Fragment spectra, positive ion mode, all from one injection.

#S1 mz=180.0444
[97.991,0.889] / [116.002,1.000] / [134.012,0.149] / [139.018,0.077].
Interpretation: Reads as calcium adduct ion (CaC6H10N3O+). Confidence 0.90. Eluted at 409 s.

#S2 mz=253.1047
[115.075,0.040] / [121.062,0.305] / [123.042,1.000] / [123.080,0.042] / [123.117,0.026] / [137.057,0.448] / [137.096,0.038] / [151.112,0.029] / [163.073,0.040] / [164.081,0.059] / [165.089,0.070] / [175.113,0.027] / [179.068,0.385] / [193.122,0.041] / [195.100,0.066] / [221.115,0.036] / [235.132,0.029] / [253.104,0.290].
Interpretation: Likely formula C11H18O5 ([M+Na]+, ion C11H18NaO5+). Confidence 0.84. Eluted at 418 s.
Peaks:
  253.104: C11H18NaO5+ (precursor)
  195.100: C9H16NaO3+ loss of C2H2O2
  179.068: C8H12NaO3+ loss of C3H6O2
  165.089: C8H14NaO2+ loss of C3H4O3
  163.073: C8H12NaO2+ loss of C3H6O3
  137.057: C6H10NaO2+
  123.080: C8H11O+
  123.042: C5H8NaO2+
  121.062: C6H10NaO+
  115.075: C6H11O2+

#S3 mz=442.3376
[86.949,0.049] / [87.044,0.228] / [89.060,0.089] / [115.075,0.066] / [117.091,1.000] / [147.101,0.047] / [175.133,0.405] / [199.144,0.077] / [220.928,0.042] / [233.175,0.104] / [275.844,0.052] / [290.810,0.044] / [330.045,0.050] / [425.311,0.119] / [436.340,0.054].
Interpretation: [M+NH4]+ of C21H44O8, probably PPG (7), CC(O)COC(C)COC(C)COC(C)COC(C)COC(C)COC(C)CO. Likely class: Organooxygen compounds. Confidence 0.72. Eluted at 422 s.
Candidates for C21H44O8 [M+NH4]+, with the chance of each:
  PPG (7), CC(O)COC(C)COC(C)COC(C)COC(C)COC(C)COC(C)CO (72%)
  CC(O)COCC(C)OCC(C)OCC(C)OCC(C)OCC(C)OCC(C)O (4%)
  not listed (24%)
Peaks:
  425.311: C21H45O8+ loss of NH3
  233.175: C12H25O4+
  175.133: C9H19O3+
  147.101: C7H15O3+ from *COC(C)COC(C)CO
  117.091: C6H13O2+
  115.075: C6H11O2+
  89.060: C4H9O2+ from *COC(C)CO
  87.044: C4H7O2+

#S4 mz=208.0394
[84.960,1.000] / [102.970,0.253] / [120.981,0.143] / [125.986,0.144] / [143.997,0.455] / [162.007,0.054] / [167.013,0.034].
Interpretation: Reads as calcium adduct ion (CaC7H10N3O2+). Confidence 0.80. Eluted at 423 s.

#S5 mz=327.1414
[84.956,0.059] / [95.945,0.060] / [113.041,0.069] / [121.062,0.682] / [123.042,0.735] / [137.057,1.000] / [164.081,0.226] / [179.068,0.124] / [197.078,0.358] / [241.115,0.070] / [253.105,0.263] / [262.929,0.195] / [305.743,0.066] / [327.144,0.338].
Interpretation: Likely formula C14H24O7 ([M+Na]+, ion C14H24NaO7+). Confidence 0.85. Eluted at 423 s.
Peaks:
  327.144: C14H24NaO7+ (precursor)
  253.105: C11H18NaO5+ loss of C3H6O2
  197.078: C8H14NaO4+
  179.068: C8H12NaO3+
  137.057: C6H10NaO2+
  123.042: C5H8NaO2+
  121.062: C6H10NaO+

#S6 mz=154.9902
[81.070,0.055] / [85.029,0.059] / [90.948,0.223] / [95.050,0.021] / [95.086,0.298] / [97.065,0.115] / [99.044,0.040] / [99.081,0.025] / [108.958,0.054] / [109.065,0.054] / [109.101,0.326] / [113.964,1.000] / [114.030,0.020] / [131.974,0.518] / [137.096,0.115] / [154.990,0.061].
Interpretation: Reads as iron adduct ion (FeC4H7N2O+). Confidence 0.92. Eluted at 426 s.

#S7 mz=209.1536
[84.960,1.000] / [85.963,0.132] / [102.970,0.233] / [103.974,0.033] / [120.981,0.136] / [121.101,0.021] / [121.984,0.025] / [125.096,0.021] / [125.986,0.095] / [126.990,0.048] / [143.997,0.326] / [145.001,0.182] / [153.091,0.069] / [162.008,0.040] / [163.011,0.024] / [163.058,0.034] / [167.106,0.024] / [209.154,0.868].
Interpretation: Tentative composition C13H21O2+. This scan alone may not settle the call. Some main peaks are unassigned, so the spectrum may be mixed. Eluted at 431 s.

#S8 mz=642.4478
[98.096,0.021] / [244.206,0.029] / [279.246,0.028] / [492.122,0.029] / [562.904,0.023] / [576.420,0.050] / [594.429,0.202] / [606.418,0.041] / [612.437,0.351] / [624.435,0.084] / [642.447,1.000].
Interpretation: Neutral losses: H2O to 624.435, CH2O to 612.437. Candidate ion formulas, none certain: C37H60N3O6+ 0.68. If right, neutral C37H59N3O6, [M+H]+. Under C37H60N3O6+: fragment formulas: 624.435 C37H58N3O5+, 612.437 C36H58N3O5+, 594.429 C36H56N3O4+, 244.206 C17H26N+, 98.096 C6H12N+. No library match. Eluted at 432 s.

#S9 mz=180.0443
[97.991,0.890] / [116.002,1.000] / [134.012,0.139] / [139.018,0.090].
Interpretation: Reads as calcium adduct ion (CaC6H10N3O+). Confidence 0.90. Eluted at 435 s.

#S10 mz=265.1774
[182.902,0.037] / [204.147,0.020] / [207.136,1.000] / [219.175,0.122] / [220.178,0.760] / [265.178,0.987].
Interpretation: Tentative composition C14H26NaO3+. Confidence 0.78. Eluted at 441 s.
Peaks:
  265.178: C14H26NaO3+ (precursor)
  207.136: C11H20NaO2+ loss of C3H6O

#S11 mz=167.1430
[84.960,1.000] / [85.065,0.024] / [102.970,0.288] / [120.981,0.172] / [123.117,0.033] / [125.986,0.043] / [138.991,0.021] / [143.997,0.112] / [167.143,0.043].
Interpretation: Composition C11H19O+; not identified further. This scan alone may not settle the call. Some main peaks are unassigned, so the spectrum may be mixed. Eluted at 441 s.

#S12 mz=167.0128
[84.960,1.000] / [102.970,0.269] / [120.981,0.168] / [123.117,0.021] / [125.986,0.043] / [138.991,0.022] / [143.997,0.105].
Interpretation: Likely inorganic or metal-containing ion. Confidence 0.80. Eluted at 442 s.

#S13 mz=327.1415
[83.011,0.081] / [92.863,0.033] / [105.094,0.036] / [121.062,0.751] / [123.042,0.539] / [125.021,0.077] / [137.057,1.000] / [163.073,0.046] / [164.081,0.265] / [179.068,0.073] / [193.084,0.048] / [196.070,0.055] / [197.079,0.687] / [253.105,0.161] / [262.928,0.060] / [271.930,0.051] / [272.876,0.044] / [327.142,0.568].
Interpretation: Likely formula C14H24O7 ([M+Na]+, ion C14H24NaO7+). Confidence 0.86. Eluted at 444 s.
Peaks:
  327.142: C14H24NaO7+ (precursor)
  253.105: C11H18NaO5+ loss of C3H6O2
  197.079: C8H14NaO4+
  193.084: C9H14NaO3+
  179.068: C8H12NaO3+
  163.073: C8H12NaO2+
  137.057: C6H10NaO2+
  125.021: C4H6NaO3+
  123.042: C5H8NaO2+
  121.062: C6H10NaO+
  83.011: C2H4NaO2+

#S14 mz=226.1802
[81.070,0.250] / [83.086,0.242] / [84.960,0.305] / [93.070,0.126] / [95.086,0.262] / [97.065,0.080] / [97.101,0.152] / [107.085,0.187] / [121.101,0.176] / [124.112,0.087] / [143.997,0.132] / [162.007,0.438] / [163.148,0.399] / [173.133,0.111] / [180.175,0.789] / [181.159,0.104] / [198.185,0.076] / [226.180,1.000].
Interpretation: Tentative composition C13H24NO2+. Confidence 0.80. Eluted at 444 s.
Peaks:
  226.180: C13H24NO2+ (precursor)
  198.185: C12H24NO+ loss of CO
  181.159: C12H21O+ loss of CH3NO
  180.175: C12H22N+ loss of CH2O2
  173.133: C13H17+ loss of 2 H2O + NH3
  163.148: C12H19+ loss of CH5NO2
  124.112: C8H14N+
  121.101: C9H13+
  107.085: C8H11+
  97.101: C7H13+
  97.065: C6H9O+
  95.086: C7H11+
  93.070: C7H9+
  83.086: C6H11+
  81.070: C6H9+

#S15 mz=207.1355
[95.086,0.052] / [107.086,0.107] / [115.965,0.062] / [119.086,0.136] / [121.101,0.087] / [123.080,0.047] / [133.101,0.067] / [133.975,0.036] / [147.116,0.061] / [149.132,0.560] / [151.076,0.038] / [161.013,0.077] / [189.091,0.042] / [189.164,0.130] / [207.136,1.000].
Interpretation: Likely formula C11H20O2 ([M+Na]+, ion C11H20NaO2+). This ion alone may not settle the call. Confidence 0.78. Eluted at 445 s.
Peaks:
  207.136: C11H20NaO2+ (precursor)
  149.132: C11H17+ loss of H3NaO2
  147.116: C11H15+ loss of H5NaO2
  133.101: C10H13+ loss of CH7NaO2
  123.080: C8H11O+ loss of C3H9NaO
  121.101: C9H13+ loss of C2H7NaO2
  119.086: C9H11+ loss of C2H9NaO2
  107.086: C8H11+
  95.086: C7H11+

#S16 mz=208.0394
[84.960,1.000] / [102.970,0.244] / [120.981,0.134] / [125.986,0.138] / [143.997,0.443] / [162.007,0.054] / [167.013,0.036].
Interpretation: Reads as calcium adduct ion (CaC7H10N3O2+). Confidence 0.80. Eluted at 451 s.

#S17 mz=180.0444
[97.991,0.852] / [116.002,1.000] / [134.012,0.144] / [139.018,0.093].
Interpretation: Reads as calcium adduct ion (CaC6H10N3O+). Confidence 0.90. Eluted at 457 s.

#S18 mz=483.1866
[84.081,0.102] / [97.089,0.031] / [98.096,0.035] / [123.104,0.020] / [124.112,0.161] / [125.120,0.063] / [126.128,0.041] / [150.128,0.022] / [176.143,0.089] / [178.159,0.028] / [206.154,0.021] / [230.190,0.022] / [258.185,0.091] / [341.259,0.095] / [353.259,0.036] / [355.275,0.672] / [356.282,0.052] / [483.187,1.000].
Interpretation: Low-mass fragments fit 126.128 C8H16N+, 124.112 C8H14N+, 98.096 C6H12N+, 84.081 C5H10N+. Often a marker: 84.081 (lysine or pipecolate immonium); isomers are possible. No confident formula. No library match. Eluted at 462 s.

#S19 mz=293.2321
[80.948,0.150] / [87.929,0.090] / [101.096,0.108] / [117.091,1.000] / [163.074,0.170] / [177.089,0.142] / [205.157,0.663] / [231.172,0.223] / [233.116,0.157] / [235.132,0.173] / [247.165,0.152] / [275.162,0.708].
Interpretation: Composition C15H33O5+; not identified further. This scan alone may not settle the call. Eluted at 464 s.

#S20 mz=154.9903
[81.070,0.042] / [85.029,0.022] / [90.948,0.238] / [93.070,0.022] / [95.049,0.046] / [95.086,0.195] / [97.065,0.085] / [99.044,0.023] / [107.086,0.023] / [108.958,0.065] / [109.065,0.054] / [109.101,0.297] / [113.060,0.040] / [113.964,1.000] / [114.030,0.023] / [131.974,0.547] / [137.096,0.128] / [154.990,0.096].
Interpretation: Reads as iron adduct ion (FeC4H7N2O+). Confidence 0.92. Eluted at 469 s.

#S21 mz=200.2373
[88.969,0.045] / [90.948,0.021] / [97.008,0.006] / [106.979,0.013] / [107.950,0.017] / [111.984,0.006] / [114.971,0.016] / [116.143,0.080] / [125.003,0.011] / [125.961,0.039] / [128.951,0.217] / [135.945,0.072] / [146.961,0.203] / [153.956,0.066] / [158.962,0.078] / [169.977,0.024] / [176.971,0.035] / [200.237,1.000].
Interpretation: Tentative composition C13H30N+. The call may need more than this one scan. Eluted at 472 s.

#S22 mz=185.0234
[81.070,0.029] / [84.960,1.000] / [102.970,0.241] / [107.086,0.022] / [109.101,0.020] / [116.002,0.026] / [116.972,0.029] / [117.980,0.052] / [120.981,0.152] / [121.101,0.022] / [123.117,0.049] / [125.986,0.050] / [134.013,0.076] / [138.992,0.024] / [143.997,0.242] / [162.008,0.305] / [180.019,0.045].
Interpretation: Reads as calcium adduct ion (CaC5H9N2O3+). Confidence 0.93. Eluted at 483 s.

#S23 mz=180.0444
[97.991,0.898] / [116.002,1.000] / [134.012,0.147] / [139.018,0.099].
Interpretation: Reads as calcium adduct ion (CaC6H10N3O+). Confidence 0.90. Eluted at 486 s.

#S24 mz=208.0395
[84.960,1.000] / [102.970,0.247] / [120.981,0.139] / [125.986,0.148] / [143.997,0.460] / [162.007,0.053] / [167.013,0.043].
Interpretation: Reads as calcium adduct ion (CaC7H10N3O2+). Confidence 0.80. Eluted at 489 s.

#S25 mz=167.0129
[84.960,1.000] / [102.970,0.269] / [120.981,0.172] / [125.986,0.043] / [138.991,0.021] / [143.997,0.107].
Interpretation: Likely inorganic or metal-containing ion. Confidence 0.80. Eluted at 490 s.

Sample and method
Source given for the study: environmental samples
Acquired on: Q Exactive
Preparation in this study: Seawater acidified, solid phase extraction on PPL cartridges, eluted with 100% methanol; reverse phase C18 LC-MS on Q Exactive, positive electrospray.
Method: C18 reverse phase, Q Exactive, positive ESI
Setting: oxycline
Material: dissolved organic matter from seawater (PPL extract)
Extract: solid phase extraction (PPL), methanol
Study: Lab ETNP 2017 and 2018
MassIVE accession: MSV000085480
